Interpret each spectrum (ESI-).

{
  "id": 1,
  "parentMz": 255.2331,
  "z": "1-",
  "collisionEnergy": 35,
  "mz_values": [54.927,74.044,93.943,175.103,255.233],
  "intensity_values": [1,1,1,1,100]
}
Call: Best ion formula, uncertain: C16H31O2-. RT 1.8 min.

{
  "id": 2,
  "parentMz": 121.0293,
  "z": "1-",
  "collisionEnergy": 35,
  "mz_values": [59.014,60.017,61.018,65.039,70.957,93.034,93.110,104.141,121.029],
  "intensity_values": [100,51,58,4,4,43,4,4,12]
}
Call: Ion C7H5O2-, likely [M-H]- of C7H6O2; structure open. RT 1.8 min.

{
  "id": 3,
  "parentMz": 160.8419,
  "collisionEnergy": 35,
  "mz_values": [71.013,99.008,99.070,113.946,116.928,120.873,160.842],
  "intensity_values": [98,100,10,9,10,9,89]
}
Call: No annotation. RT 1.7 min.

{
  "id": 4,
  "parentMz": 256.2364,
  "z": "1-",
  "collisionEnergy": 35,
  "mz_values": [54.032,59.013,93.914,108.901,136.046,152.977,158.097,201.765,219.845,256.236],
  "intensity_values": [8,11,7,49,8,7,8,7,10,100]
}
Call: Best ion formula, uncertain: C16H31O2-. The selected precursor is its M+1 isotope peak. RT 1.8 min.

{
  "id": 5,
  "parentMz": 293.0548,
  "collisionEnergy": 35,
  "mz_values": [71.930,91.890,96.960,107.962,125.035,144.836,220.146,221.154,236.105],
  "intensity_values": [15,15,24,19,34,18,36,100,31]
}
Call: Composition C10H14ClN2O6-; not identified further. This scan alone may not settle the call. Some main peaks are unassigned, so the spectrum may be mixed. RT 1.8 min.

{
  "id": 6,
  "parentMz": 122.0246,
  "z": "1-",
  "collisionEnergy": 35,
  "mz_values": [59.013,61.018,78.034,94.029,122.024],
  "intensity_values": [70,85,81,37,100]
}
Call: Composition C6H4NO2-; not identified further. RT 1.8 min.

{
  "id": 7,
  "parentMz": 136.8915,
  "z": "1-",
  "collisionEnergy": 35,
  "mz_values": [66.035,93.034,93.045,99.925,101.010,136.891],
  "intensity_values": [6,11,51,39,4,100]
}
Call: Unassigned. RT 1.8 min.

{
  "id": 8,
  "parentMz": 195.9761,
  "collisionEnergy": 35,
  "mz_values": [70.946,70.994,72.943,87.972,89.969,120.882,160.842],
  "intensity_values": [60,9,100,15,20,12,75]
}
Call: Reads as inorganic or metal-containing ion. Confidence 0.80. RT 1.8 min.

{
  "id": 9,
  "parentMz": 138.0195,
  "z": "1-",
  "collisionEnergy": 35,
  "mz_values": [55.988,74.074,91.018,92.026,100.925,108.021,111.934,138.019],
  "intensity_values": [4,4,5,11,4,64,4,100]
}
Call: Ion C6H4NO3-, likely [M-H]- of C6H5NO3; structure open. RT 1.7 min.

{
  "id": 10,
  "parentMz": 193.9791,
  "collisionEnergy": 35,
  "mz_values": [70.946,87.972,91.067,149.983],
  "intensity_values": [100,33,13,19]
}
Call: Reads as inorganic or metal-containing ion. Confidence 0.65. RT 1.8 min.

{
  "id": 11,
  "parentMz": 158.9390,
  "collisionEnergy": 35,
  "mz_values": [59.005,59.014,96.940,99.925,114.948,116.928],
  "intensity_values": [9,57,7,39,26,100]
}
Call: Reads as inorganic or metal-containing ion. Confidence 0.80. RT 1.8 min.

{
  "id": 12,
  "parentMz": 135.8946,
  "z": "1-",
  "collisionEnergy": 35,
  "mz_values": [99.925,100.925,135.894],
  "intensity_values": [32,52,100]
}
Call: Reads as inorganic or metal-containing ion. This scan alone may not settle the call. Confidence 0.78. RT 1.8 min.

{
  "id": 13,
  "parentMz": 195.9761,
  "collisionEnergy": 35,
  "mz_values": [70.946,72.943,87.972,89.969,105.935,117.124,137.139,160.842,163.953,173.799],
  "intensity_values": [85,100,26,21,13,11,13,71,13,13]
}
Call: Reads as inorganic or metal-containing ion. Confidence 0.80. RT 1.8 min.

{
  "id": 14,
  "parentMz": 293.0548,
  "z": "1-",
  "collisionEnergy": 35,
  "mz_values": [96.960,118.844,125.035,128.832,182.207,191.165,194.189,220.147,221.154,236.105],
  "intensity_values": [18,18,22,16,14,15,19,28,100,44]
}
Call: Best ion formula, uncertain: C10H14ClN2O6-. This scan alone may not settle the call. Some main peaks are unassigned, so the spectrum may be mixed. RT 1.7 min.

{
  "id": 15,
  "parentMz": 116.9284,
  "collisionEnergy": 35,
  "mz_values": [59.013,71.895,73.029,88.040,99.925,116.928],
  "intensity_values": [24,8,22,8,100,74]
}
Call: Not annotated. RT 1.8 min.

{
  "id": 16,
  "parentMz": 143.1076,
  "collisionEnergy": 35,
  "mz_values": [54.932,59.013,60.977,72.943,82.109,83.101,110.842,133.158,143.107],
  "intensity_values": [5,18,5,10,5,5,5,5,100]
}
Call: Composition C8H15O2-; not identified further. RT 1.8 min.

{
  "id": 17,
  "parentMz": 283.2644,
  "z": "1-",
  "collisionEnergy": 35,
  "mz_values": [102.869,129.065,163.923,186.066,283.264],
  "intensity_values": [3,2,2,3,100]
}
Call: Best ion formula, uncertain: C18H35O2-. RT 1.8 min.

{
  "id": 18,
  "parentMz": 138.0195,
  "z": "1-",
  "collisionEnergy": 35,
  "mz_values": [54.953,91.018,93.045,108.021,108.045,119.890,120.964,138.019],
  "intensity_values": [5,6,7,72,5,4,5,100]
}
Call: Composition C6H4NO3-; not identified further. This scan alone may not settle the call. RT 1.8 min.

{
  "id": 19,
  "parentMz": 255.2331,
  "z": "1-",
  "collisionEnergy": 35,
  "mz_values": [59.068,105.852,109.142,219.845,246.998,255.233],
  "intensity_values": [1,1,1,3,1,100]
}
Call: Best ion formula, uncertain: C16H31O2-. This scan alone may not settle the call. RT 1.7 min.

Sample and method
Sample origin: Vibrio cholerae
Instrument: Thermo Fusion Orbitrap
Sample: strain: N16961 background; method: hilic neg; material: bacterial cells
Title: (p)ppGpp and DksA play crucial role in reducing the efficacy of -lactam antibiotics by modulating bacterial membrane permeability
